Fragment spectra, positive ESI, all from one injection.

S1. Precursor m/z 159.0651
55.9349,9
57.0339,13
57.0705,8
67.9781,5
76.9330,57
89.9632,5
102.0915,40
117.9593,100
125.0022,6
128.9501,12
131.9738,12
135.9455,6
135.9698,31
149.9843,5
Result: Likely inorganic or metal-containing ion. A better scan would help confirm this. Confidence 0.78. tR 5.2 min.

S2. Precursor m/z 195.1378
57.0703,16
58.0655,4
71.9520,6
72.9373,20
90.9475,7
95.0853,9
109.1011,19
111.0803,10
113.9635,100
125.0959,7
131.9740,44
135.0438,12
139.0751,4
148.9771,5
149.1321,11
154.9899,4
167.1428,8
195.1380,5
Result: Likely formula C12H18O2 ([M+H]+, ion C12H19O2+). Some main peaks are unassigned, so the spectrum may be mixed. tR 4.8 min.

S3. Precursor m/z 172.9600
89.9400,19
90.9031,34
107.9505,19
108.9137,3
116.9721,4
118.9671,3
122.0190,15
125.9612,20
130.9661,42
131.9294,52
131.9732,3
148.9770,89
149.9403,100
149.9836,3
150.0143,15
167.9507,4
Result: Likely inorganic or metal-containing ion. Confidence 0.80. tR 5.0 min.

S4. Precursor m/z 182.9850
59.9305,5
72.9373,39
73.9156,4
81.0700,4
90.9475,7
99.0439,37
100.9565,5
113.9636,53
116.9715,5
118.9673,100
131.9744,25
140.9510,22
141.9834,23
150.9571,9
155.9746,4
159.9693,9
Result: Likely inorganic or metal-containing ion. Confidence 0.80. tR 5.1 min.

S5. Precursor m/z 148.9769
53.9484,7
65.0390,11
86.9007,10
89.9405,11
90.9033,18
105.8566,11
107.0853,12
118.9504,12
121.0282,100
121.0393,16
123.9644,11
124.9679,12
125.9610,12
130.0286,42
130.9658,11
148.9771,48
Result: Likely inorganic or metal-containing ion. A better scan would help confirm this. Confidence 0.78. tR 5.2 min.

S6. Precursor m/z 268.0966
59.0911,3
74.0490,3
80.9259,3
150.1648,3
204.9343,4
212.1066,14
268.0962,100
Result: Composition C16H14NO3+; not identified further. tR 4.9 min.

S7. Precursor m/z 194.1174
58.0655,21 C3H8N+
70.9420,6
71.9521,13
106.9626,1
107.0486,4 C7H7O+ loss of C4H9NO
111.9682,24
112.9785,2
129.9786,9
130.9663,4
130.9771,1
130.9887,1
135.0439,69 C8H7O2+ loss of C3H9N
136.0474,2
138.0657,6
148.9769,5
165.0708,1
194.1173,100 precursor
Result: Tentatively (4-carboxyphenyl)methyl-trimethylazanium, C[N+](C)(C)Cc1ccc(C(=O)O)cc1 (C11H16NO2, [M]+). Confidence 0.52. tR 5.1 min.
Ranked candidates for C11H16NO2 [M]+: (4-carboxyphenyl)methyl-trimethylazanium, C[N+](C)(C)Cc1ccc(C(=O)O)cc1, p=0.52; not listed, p=0.48

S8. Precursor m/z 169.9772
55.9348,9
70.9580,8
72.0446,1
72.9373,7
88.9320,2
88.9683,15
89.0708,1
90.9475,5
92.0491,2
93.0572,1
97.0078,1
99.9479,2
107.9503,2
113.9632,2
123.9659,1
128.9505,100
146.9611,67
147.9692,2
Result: Likely inorganic or metal-containing ion. Confidence 0.80. tR 5.2 min.

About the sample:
Mass spectrometer: Q Exactive
Study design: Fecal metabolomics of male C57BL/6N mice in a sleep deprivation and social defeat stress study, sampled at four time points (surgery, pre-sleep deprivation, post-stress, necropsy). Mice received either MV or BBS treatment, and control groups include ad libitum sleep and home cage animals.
Run type: standard
Material: six sulfonamide standard mix
Method: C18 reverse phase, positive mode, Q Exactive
Title: ONR Primary - Stool
